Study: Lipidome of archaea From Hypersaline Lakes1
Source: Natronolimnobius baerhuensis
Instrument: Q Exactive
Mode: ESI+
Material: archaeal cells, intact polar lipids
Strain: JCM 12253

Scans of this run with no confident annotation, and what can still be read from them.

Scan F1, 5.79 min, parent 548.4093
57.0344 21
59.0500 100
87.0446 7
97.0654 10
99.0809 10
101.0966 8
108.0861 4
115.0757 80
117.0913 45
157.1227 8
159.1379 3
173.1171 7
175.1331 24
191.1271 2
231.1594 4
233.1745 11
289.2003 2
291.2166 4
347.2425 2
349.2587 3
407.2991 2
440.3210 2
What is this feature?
Small ions: 157.1227 C9H17O2+, 117.0913 C6H13O2+, 115.0757 C6H11O2+, 101.0966 C6H13O+, 99.0809 C6H11O+, 97.0654 C6H9O+, 87.0446 C4H7O2+.

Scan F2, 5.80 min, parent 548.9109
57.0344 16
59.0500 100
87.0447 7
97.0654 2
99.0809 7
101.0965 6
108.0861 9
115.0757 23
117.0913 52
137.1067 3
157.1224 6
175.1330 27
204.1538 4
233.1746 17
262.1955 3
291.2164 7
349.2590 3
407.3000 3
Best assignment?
Small ions: 117.0913 C6H13O2+, 115.0757 C6H11O2+, 101.0965 C6H13O+, 99.0809 C6H11O+, 87.0447 C4H7O2+.

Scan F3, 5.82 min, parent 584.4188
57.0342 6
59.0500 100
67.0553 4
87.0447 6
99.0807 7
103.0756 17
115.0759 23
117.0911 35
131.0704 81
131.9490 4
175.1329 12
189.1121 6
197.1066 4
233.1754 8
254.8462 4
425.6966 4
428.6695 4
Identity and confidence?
Small ions: 131.0704 C6H11O3+, 117.0911 C6H13O2+, 115.0759 C6H11O2+, 103.0756 C5H11O2+, 99.0807 C6H11O+, 87.0447 C4H7O2+, 57.0342 C3H5O+.

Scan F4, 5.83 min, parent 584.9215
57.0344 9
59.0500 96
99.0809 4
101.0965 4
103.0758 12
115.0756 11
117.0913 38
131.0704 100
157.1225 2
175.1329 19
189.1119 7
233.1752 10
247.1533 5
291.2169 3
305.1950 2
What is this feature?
Small ions: 131.0704 C6H11O3+, 117.0913 C6H13O2+, 115.0756 C6H11O2+, 103.0758 C5H11O2+.

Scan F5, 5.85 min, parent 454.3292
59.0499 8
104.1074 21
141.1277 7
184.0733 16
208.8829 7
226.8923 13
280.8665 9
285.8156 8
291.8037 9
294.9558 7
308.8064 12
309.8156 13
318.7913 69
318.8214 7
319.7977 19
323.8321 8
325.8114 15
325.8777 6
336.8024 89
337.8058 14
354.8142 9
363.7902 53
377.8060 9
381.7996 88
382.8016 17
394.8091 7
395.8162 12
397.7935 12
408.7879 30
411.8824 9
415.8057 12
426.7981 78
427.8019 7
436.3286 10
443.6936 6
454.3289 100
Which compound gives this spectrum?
Small ions: 141.1277 C9H17O+, 104.1074 C5H14NO+, 59.0499 C3H7O+.

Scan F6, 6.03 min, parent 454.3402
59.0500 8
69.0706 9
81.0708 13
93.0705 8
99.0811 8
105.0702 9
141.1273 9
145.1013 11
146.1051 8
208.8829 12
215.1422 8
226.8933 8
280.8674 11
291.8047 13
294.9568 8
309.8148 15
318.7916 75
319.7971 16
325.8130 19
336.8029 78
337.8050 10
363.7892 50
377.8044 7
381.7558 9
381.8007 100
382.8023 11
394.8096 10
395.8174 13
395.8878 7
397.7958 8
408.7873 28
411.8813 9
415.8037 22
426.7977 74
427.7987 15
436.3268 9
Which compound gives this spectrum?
Small ions: 145.1013 C11H13+, 105.0702 C8H9+, 99.0811 C6H11O+, 93.0705 C7H9+, 81.0708 C6H9+, 69.0706 C5H9+.

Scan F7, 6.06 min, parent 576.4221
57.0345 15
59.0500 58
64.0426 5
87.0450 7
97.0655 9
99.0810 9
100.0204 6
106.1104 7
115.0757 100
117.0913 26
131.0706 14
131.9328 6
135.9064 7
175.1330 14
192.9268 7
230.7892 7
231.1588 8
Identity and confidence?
Small ions: 131.0706 C6H11O3+, 117.0913 C6H13O2+, 115.0757 C6H11O2+, 99.0810 C6H11O+, 97.0655 C6H9O+, 87.0450 C4H7O2+.

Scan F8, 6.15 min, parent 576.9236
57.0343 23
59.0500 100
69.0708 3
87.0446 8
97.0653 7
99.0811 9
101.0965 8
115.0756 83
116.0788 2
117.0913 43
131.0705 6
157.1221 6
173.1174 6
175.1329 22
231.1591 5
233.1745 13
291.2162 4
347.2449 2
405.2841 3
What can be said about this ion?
Small ions: 131.0705 C6H11O3+, 117.0913 C6H13O2+, 115.0756 C6H11O2+, 101.0965 C6H13O+, 99.0811 C6H11O+, 97.0653 C6H9O+, 87.0446 C4H7O2+.

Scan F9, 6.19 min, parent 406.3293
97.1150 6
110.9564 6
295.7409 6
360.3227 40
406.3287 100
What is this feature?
Composition C23H45NNaO3+; not identified further. Another ion of the same compound would help confirm this.

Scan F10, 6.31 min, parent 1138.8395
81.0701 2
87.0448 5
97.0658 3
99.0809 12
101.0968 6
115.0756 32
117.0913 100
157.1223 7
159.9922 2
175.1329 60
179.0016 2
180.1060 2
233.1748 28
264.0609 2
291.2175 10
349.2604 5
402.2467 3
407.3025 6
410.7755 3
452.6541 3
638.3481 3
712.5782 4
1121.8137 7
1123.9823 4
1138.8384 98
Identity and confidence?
Tentatively CC(O)COC(C)COC(C)COC(C)COC(C)COC(C)COC(C)COC(C)COC(C)COC(C)COC(C)COC(C)COC(C)COC(C)COC(C)COC(C)COC(C)COC(C)COC(C)CO (C57H116O20, [M+NH4]+).
Assigned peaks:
- 1138.8384 = precursor
- 407.3025 = C21H43O7+
- 349.2604 = C18H37O6+
- 291.2175 = C15H31O5+
- 233.1748 = C12H25O4+
- 175.1329 = C9H19O3+
- 157.1223 = C9H17O2+
- 117.0913 = C6H13O2+
- 115.0756 = C6H11O2+
- 101.0968 = C6H13O+
- 99.0809 = C6H11O+
- 87.0448 = C4H7O2+
Candidates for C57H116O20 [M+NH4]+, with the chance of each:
- CC(O)COC(C)COC(C)COC(C)COC(C)COC(C)COC(C)COC(C)COC(C)COC(C)COC(C)COC(C)COC(C)COC(C)COC(C)COC(C)COC(C)COC(C)COC(C)CO 67%
- other 33%

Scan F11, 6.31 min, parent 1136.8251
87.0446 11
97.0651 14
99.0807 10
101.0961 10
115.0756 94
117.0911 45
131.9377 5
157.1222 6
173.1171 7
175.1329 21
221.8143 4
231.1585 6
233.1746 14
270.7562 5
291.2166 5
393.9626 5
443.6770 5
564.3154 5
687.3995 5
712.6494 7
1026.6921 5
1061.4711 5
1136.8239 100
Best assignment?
Small ions: 117.0911 C6H13O2+, 115.0756 C6H11O2+, 101.0961 C6H13O+, 99.0807 C6H11O+, 97.0651 C6H9O+, 87.0446 C4H7O2+.

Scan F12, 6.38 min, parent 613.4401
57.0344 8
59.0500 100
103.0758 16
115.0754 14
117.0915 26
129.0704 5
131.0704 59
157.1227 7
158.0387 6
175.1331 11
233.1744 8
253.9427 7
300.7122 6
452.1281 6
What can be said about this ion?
Small ions: 157.1227 C9H17O2+, 131.0704 C6H11O3+, 129.0704 C10H9+, 117.0915 C6H13O2+, 115.0754 C6H11O2+, 103.0758 C5H11O2+.

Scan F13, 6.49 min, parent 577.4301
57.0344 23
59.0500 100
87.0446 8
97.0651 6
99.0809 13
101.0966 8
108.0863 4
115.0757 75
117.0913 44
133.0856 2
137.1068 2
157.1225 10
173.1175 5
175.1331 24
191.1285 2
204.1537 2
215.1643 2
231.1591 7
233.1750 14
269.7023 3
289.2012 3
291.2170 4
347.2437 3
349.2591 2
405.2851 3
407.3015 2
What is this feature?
Small ions: 157.1225 C9H17O2+, 117.0913 C6H13O2+, 115.0757 C6H11O2+, 101.0966 C6H13O+, 99.0809 C6H11O+, 97.0651 C6H9O+, 87.0446 C4H7O2+.

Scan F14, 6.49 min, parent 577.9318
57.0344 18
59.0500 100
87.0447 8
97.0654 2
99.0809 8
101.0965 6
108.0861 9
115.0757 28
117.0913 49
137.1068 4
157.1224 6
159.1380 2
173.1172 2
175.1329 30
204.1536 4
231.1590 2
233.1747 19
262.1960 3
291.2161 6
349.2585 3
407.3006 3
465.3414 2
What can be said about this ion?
Small ions: 117.0913 C6H13O2+, 115.0757 C6H11O2+, 101.0965 C6H13O+, 99.0809 C6H11O+, 87.0447 C4H7O2+.

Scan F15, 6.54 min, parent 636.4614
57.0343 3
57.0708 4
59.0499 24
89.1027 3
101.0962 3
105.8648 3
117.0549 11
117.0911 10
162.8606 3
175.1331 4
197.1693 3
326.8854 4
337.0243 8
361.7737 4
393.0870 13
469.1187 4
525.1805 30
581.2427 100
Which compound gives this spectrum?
Small ions: 117.0911 C6H13O2+, 117.0549 C5H9O3+, 59.0499 C3H7O+.
